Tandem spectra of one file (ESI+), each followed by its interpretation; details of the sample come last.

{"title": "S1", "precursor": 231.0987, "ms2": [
  {"mz": 172.0978, "intensity": 36, "ion": "C8H14NO3+ loss of CHNO2"},
  {"mz": 158.0278, "intensity": 74},
  {"mz": 141.0011, "intensity": 74},
  {"mz": 130.0870, "intensity": 100, "ion": "C6H12NO2+"},
  {"mz": 127.0873, "intensity": 40, "ion": "C6H11N2O+"},
  {"mz": 127.0511, "intensity": 34, "ion": "C5H7N2O2+"},
  {"mz": 126.0917, "intensity": 61, "ion": "C7H12NO+"},
  {"mz": 114.0915, "intensity": 26, "ion": "C6H12NO+"},
  {"mz": 113.0349, "intensity": 79, "ion": "C4H5N2O2+"},
  {"mz": 99.0557, "intensity": 28, "ion": "C4H7N2O+"},
  {"mz": 95.0501, "intensity": 32, "ion": "C6H7O+"},
  {"mz": 89.0598, "intensity": 32, "ion": "C4H9O2+"},
  {"mz": 87.0444, "intensity": 57, "ion": "C4H7O2+"},
  {"mz": 86.0601, "intensity": 25, "ion": "C4H8NO+"},
  {"mz": 85.0399, "intensity": 73, "ion": "C3H5N2O+"},
  {"mz": 84.9598, "intensity": 50},
  {"mz": 84.0810, "intensity": 99, "ion": "C5H10N+"},
  {"mz": 70.0288, "intensity": 43, "ion": "C3H4NO+"}
]}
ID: Ion formula probably C9H15N2O5+. Retention 5.5 min.

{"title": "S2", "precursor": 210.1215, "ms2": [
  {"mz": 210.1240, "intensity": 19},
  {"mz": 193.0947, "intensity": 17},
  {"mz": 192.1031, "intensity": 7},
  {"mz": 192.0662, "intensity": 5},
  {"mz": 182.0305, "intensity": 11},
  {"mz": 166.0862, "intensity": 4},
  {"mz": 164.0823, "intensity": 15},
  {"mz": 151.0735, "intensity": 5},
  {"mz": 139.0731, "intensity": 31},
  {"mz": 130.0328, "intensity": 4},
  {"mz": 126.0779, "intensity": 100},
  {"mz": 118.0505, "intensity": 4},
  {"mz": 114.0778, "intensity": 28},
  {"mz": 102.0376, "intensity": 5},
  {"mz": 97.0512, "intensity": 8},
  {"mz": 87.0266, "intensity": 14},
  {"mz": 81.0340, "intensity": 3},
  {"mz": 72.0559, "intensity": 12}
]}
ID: Ion C6H12N9+, likely [M+H]+ of C6H11N9; structure open. Retention 5.5 min.

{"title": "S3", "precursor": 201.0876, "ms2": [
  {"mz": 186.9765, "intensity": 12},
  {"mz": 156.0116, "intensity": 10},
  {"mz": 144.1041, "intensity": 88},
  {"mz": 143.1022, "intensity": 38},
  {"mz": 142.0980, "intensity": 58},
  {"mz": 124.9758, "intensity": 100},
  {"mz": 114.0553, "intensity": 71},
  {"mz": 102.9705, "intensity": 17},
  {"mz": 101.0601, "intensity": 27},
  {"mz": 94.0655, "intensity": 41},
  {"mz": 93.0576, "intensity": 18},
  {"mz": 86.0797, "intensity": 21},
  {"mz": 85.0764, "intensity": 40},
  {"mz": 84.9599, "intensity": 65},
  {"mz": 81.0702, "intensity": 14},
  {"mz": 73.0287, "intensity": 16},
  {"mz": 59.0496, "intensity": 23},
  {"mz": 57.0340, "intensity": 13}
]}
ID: Ion formula C8H13N2O4+; adduct and structure open. A better scan would help confirm this. Much of the strong signal is not assigned to this ion. Retention 5.6 min.

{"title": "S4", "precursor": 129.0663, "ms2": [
  {"mz": 129.0663, "intensity": 90, "ion": "C5H9N2O2+ precursor"},
  {"mz": 114.0427, "intensity": 4},
  {"mz": 111.0807, "intensity": 3},
  {"mz": 111.0446, "intensity": 3},
  {"mz": 104.0709, "intensity": 3},
  {"mz": 102.0554, "intensity": 100, "ion": "C4H8NO2+ loss of HCN"},
  {"mz": 101.0602, "intensity": 5},
  {"mz": 97.0401, "intensity": 7, "ion": "C4H5N2O+ loss of CH4O"},
  {"mz": 88.0396, "intensity": 7, "ion": "C3H6NO2+ loss of C2H3N"},
  {"mz": 86.0603, "intensity": 11, "ion": "C4H8NO+ loss of HNCO"},
  {"mz": 84.9613, "intensity": 6},
  {"mz": 83.0858, "intensity": 5},
  {"mz": 83.0494, "intensity": 3},
  {"mz": 72.0447, "intensity": 11, "ion": "C3H6NO+ loss of C2H3NO"},
  {"mz": 69.0701, "intensity": 3},
  {"mz": 59.0495, "intensity": 4},
  {"mz": 58.0655, "intensity": 13, "ion": "C3H8N+ loss of C2HNO2"},
  {"mz": 55.0546, "intensity": 3}
]}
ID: Ion C5H9N2O2+, likely [M+H]+ of C5H8N2O2; structure open. Retention 5.6 min.

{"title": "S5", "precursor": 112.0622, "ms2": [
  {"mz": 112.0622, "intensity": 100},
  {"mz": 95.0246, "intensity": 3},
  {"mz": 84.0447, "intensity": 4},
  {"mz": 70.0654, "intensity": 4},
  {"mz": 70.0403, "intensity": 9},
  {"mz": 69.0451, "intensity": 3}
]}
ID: Ion C3H6N5+, likely [M+H]+ of C3H5N5; structure open. Retention 5.6 min.

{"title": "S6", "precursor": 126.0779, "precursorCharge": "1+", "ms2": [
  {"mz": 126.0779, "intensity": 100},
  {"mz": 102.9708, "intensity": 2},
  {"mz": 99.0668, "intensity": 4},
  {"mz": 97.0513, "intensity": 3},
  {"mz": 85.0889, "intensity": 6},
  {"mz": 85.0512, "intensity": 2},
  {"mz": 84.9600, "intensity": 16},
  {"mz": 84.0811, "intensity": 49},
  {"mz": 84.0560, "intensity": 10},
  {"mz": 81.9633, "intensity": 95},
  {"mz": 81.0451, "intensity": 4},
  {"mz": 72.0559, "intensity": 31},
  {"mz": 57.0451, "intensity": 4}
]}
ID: Ion formula C4H8N5+; adduct and structure open. Possibly formed in the source. Retention 5.6 min.

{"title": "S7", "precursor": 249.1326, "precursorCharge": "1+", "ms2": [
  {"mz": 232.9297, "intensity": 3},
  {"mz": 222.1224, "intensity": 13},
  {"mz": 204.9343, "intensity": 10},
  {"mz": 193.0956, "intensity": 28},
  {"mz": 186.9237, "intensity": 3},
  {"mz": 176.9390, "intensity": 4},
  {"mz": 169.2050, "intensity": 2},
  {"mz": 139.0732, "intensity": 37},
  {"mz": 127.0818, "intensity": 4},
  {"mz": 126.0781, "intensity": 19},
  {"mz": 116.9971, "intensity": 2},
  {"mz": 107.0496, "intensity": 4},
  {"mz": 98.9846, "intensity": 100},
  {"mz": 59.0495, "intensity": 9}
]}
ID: Neutral losses: HCN to 222.1224. Fragments with one fitting formula: 59.0495 C3H7O+. Retention 5.6 min.

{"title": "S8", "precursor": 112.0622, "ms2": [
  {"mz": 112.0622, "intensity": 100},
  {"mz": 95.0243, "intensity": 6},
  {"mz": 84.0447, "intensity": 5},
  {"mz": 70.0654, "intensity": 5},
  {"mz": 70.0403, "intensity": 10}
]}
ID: Ion C3H6N5+, likely [M+H]+ of C3H5N5; structure open. Retention 5.7 min.

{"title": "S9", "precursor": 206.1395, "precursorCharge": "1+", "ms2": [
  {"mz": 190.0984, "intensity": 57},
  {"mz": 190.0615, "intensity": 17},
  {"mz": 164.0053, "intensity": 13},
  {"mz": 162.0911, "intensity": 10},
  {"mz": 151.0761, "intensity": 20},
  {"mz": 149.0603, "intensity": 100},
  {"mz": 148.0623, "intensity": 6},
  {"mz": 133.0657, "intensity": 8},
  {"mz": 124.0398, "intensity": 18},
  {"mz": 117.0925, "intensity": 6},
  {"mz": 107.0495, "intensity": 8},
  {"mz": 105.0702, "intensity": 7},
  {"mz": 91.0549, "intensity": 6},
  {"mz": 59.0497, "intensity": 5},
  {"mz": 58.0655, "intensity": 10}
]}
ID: Fragments with one fitting formula: 148.0623 C6H6N5+, 59.0497 C3H7O+, 58.0655 C3H8N+. Retention 5.7 min.

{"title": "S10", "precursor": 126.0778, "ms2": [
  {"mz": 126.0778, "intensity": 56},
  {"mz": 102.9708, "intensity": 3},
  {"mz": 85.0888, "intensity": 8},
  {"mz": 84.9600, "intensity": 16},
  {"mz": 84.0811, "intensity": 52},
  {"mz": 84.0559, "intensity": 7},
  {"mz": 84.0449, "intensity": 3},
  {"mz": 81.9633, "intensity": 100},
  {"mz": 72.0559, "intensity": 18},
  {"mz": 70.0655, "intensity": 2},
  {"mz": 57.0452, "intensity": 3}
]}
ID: Ion formula C4H8N5+; adduct and structure open. Possibly formed in the source. Much of the strong signal is not assigned to this ion. Retention 5.7 min.

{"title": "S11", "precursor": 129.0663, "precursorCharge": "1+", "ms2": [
  {"mz": 129.0664, "intensity": 100, "ion": "C5H9N2O2+ precursor"},
  {"mz": 114.0430, "intensity": 5},
  {"mz": 111.0809, "intensity": 17},
  {"mz": 111.0446, "intensity": 6},
  {"mz": 102.0554, "intensity": 88, "ion": "C4H8NO2+ loss of HCN"},
  {"mz": 101.0602, "intensity": 19},
  {"mz": 97.0400, "intensity": 7, "ion": "C4H5N2O+ loss of CH4O"},
  {"mz": 97.0289, "intensity": 7},
  {"mz": 88.0396, "intensity": 9, "ion": "C3H6NO2+ loss of C2H3N"},
  {"mz": 86.0603, "intensity": 13, "ion": "C4H8NO+ loss of HNCO"},
  {"mz": 84.9613, "intensity": 30},
  {"mz": 83.0858, "intensity": 20},
  {"mz": 83.0493, "intensity": 6},
  {"mz": 72.0447, "intensity": 14, "ion": "C3H6NO+ loss of C2H3NO"},
  {"mz": 69.0702, "intensity": 19},
  {"mz": 59.0496, "intensity": 17, "ion": "C3H7O+ loss of C2H2N2O"},
  {"mz": 58.0655, "intensity": 14, "ion": "C3H8N+ loss of C2HNO2"},
  {"mz": 55.0547, "intensity": 18, "ion": "C4H7+ loss of CH2N2O2"}
]}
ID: Ion C5H9N2O2+, likely [M+H]+ of C5H8N2O2; structure open. Retention 5.7 min.

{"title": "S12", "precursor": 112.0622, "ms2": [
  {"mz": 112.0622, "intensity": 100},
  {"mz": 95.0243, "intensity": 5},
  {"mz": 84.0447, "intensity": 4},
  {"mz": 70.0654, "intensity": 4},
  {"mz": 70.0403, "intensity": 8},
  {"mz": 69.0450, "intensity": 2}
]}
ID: Ion C3H6N5+, likely [M+H]+ of C3H5N5; structure open. Retention 5.7 min.

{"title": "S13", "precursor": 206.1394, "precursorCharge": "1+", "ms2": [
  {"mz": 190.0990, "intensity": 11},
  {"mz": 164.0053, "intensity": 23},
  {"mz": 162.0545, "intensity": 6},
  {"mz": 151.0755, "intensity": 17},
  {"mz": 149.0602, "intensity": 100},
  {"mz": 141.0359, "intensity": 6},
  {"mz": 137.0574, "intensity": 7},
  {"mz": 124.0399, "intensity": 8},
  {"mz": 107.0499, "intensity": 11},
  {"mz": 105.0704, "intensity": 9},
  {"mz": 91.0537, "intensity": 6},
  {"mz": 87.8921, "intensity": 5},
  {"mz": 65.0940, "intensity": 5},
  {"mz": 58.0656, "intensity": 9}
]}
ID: Fragments with one fitting formula: 58.0656 C3H8N+. Retention 5.7 min.

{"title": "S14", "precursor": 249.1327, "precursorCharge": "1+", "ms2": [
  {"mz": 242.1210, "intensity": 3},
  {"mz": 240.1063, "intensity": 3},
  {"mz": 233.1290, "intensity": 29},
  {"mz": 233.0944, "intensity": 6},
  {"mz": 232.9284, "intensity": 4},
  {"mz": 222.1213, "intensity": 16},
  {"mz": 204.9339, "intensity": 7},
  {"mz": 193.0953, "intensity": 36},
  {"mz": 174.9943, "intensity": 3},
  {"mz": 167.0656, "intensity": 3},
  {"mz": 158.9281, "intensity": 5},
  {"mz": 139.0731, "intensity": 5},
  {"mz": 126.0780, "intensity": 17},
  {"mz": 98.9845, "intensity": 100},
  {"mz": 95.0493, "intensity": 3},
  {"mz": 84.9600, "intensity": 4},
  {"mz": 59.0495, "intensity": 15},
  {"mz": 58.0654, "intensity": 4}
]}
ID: Neutral losses: HCN to 222.1213. Fragments with one fitting formula: 59.0495 C3H7O+. Retention 5.8 min.

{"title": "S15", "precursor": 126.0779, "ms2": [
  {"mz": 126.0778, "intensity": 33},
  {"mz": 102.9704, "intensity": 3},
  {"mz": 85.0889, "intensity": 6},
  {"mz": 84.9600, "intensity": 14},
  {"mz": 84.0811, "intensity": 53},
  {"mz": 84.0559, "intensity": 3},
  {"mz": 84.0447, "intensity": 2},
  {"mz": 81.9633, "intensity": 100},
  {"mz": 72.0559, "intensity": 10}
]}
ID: Ion formula C4H8N5+; adduct and structure open. Possibly formed in the source. Much of the strong signal is not assigned to this ion. Retention 5.8 min.

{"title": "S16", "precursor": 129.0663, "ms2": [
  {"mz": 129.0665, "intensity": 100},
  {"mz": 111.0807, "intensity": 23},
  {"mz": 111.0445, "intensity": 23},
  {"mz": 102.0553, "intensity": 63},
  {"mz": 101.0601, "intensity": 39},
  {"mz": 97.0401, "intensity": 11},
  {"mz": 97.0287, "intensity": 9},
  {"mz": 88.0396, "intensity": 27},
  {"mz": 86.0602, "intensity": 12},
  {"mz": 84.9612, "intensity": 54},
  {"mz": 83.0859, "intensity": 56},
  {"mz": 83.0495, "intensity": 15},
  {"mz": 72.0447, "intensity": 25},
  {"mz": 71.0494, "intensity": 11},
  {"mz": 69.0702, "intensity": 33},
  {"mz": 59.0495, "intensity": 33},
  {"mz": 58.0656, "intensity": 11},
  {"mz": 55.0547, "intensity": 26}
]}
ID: Ion formula C5H9N2O2+; adduct and structure open. Retention 5.8 min.

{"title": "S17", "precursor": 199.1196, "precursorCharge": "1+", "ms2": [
  {"mz": 199.1217, "intensity": 6, "ion": "C8H15N4O2+ precursor"},
  {"mz": 181.0978, "intensity": 3},
  {"mz": 171.0883, "intensity": 7, "ion": "C6H11N4O2+ loss of C2H4"},
  {"mz": 169.0950, "intensity": 7},
  {"mz": 164.0681, "intensity": 2},
  {"mz": 152.0685, "intensity": 11},
  {"mz": 142.0980, "intensity": 100, "ion": "C6H12N3O+ loss of C2H3NO"},
  {"mz": 139.0739, "intensity": 2},
  {"mz": 122.9786, "intensity": 3},
  {"mz": 111.1172, "intensity": 2},
  {"mz": 100.0760, "intensity": 44, "ion": "C5H10NO+ loss of C3H5N3O"},
  {"mz": 85.0763, "intensity": 31, "ion": "C4H9N2+"},
  {"mz": 83.0856, "intensity": 2},
  {"mz": 74.0967, "intensity": 25, "ion": "C4H12N+"},
  {"mz": 71.0607, "intensity": 5, "ion": "C3H7N2+"},
  {"mz": 69.0701, "intensity": 5, "ion": "C5H9+"}
]}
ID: Ion C8H15N4O2+, likely [M+H]+ of C8H14N4O2; structure open. Retention 5.8 min.

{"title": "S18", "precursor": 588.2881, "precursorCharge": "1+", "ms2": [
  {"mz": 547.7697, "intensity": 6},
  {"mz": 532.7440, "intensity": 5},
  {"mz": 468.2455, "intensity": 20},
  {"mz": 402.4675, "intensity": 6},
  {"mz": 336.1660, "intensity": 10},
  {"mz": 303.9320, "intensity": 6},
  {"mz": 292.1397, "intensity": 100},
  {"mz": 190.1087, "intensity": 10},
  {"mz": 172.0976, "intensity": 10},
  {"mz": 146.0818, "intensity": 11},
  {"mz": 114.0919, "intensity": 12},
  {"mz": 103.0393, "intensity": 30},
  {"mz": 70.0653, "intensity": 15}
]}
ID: Tentative formulas, best first: C24H46NO15+, score 0.86. Assuming C24H46NO15+: fragments: 468.2455 C20H38NO11+, 336.1660 C14H26NO8+, 292.1397 C12H22NO7+, 190.1087 C8H16NO4+, 172.0976 C8H14NO3+, 103.0393 C4H7O3+. Retention 5.8 min.

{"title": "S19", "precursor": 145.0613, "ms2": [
  {"mz": 145.0639, "intensity": 7},
  {"mz": 128.1076, "intensity": 4},
  {"mz": 127.0758, "intensity": 5},
  {"mz": 121.9664, "intensity": 8},
  {"mz": 113.0349, "intensity": 15, "ion": "C4H5N2O2+ loss of CH4O"},
  {"mz": 102.0124, "intensity": 4},
  {"mz": 100.9587, "intensity": 7},
  {"mz": 100.0760, "intensity": 20},
  {"mz": 86.0966, "intensity": 6},
  {"mz": 85.0398, "intensity": 7, "ion": "C3H5N2O+ loss of C2H4O2"},
  {"mz": 83.9600, "intensity": 11},
  {"mz": 81.0703, "intensity": 6},
  {"mz": 74.0966, "intensity": 13},
  {"mz": 74.0605, "intensity": 10, "ion": "C3H8NO+ loss of C2HNO2"},
  {"mz": 72.0446, "intensity": 32, "ion": "C3H6NO+ loss of C2H3NO2"},
  {"mz": 70.0291, "intensity": 100, "ion": "C3H4NO+ loss of C2H5NO2"},
  {"mz": 60.0558, "intensity": 5},
  {"mz": 56.0135, "intensity": 5, "ion": "C2H2NO+ loss of C3H7NO2"}
]}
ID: Ion C5H9N2O3+, likely [M+H]+ of C5H8N2O3; structure open. Retention 5.8 min.

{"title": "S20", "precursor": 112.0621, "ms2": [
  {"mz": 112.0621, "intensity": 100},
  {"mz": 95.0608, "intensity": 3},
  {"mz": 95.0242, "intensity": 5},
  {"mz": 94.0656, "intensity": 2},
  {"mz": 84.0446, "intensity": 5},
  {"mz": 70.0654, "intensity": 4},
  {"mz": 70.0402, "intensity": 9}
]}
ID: Tentatively 1,3,5-Triazine-2,4-diamine, Nc1ncnc(N)n1 (C3H5N5, [M+H]+). Retention 5.8 min.

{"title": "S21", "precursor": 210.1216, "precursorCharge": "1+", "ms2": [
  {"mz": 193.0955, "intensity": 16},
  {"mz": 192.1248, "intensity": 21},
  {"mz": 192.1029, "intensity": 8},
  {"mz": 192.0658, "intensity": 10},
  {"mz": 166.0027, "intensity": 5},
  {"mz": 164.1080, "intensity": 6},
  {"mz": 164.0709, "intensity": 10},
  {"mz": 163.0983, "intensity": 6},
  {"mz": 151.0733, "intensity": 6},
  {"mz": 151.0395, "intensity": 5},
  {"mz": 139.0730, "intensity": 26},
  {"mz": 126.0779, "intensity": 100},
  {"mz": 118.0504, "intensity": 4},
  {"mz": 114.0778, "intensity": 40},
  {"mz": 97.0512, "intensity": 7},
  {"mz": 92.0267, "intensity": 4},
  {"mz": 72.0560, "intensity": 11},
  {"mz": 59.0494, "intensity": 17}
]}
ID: Ion formula probably C6H12N9+. This spectrum alone may not be enough to confirm it. Retention 5.8 min.

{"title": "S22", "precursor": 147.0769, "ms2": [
  {"mz": 147.0767, "intensity": 100, "ion": "C5H11N2O3+ precursor"},
  {"mz": 133.0149, "intensity": 3},
  {"mz": 132.9655, "intensity": 4},
  {"mz": 130.0863, "intensity": 5},
  {"mz": 130.0505, "intensity": 4, "ion": "C5H8NO3+ loss of NH3"},
  {"mz": 129.9486, "intensity": 4},
  {"mz": 119.0859, "intensity": 6},
  {"mz": 115.0505, "intensity": 35, "ion": "C4H7N2O2+ loss of CH4O"},
  {"mz": 105.0196, "intensity": 4},
  {"mz": 101.0596, "intensity": 4},
  {"mz": 89.0712, "intensity": 4, "ion": "C3H9N2O+ loss of C2H2O2"},
  {"mz": 88.0396, "intensity": 25, "ion": "C3H6NO2+ loss of C2H5NO"},
  {"mz": 87.0551, "intensity": 5, "ion": "C3H7N2O+ loss of C2H4O2"},
  {"mz": 85.9586, "intensity": 9},
  {"mz": 84.9614, "intensity": 14},
  {"mz": 84.0808, "intensity": 5},
  {"mz": 72.0446, "intensity": 24, "ion": "C3H6NO+ loss of C2H5NO2"},
  {"mz": 58.0290, "intensity": 6, "ion": "C2H4NO+ loss of C3H7NO2"}
]}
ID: Ion C5H11N2O3+, likely [M+H]+ of C5H10N2O3; structure open. Retention 5.8 min.

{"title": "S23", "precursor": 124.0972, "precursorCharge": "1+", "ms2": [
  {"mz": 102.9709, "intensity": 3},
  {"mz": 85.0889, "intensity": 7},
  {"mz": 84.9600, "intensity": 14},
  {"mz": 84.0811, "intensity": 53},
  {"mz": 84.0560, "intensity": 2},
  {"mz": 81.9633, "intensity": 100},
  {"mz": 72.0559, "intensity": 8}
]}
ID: No annotation. Retention 5.8 min.

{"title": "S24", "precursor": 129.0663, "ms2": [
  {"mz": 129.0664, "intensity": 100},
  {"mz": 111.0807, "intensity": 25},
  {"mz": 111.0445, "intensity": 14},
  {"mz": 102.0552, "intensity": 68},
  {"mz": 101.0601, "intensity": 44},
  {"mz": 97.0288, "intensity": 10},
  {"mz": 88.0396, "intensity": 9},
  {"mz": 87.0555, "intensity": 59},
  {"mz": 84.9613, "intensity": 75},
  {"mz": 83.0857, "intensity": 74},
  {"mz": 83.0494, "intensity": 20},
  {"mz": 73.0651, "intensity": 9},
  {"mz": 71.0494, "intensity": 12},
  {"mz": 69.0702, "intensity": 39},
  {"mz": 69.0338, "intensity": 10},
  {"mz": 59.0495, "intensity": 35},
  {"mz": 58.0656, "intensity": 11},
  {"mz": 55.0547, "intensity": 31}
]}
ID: Ion C5H9N2O2+, likely [M+H]+ of C5H8N2O2; structure open. Retention 5.9 min.

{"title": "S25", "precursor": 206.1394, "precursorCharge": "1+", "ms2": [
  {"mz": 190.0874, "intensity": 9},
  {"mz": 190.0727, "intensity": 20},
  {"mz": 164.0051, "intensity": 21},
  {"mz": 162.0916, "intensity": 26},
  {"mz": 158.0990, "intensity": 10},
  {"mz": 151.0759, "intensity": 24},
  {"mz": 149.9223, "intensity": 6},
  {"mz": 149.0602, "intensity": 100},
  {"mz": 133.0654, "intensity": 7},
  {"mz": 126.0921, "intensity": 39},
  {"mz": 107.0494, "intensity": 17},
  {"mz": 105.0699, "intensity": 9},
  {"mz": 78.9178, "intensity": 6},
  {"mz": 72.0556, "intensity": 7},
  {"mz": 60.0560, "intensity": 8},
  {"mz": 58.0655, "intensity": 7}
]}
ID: Fragments with one fitting formula: 72.0556 C2H6N3+, 58.0655 C3H8N+. Retention 5.9 min.

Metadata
Mass spectrometer: Q Exactive
Study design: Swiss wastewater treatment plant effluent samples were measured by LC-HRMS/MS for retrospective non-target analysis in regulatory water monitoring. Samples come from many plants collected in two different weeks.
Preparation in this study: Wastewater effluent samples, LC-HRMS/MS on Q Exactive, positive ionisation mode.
Method: positive mode LC-MS/MS Q Exactive
Material: wastewater effluent
Title: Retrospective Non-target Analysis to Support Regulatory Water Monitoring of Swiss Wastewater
Keywords: wastewater, wastewater effluent
